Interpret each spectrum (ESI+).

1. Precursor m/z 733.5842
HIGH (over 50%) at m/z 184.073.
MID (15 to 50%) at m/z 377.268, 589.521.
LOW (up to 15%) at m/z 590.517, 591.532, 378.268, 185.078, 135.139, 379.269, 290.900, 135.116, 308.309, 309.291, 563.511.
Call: Peaks explained: 309.291 C19H37N2O+, 184.073 C5H15NO4P+, 135.116 C10H15+. Tentatively the lipid PC O-32:2 (C40H78NO7P, [M+NH4]+). Elutes at 7.8 min.

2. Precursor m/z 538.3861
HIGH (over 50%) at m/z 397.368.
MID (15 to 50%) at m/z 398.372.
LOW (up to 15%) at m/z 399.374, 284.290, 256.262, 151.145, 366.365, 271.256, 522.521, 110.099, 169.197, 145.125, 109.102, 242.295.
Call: Losses from the precursor: C2H8NO4P to 397.368. Ion formula probably C27H57NO7P+. Likely class: Glycerophospholipids. Elutes at 8.4 min.

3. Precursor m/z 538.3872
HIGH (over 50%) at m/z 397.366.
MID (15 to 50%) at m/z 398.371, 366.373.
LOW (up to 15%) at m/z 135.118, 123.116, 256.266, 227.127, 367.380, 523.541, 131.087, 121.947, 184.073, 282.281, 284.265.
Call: Losses from the precursor: C2H8NO4P to 397.366. Assigned ions: 397.366 C25H49O3+, 366.373 C24H48NO+, 123.116 C9H15+. Ion formula probably C27H57NO7P+. Likely class: Glycerophospholipids. Elutes at 8.6 min.

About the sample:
Organism listed for the study: Homo sapiens
MS platform: maXis
Preparation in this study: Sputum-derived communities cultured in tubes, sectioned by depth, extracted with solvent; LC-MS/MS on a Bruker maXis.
This injection: treatment: untreated; material: sputum culture section
Title: 3D WinCF Tubes
Tags: cystic fibrosis
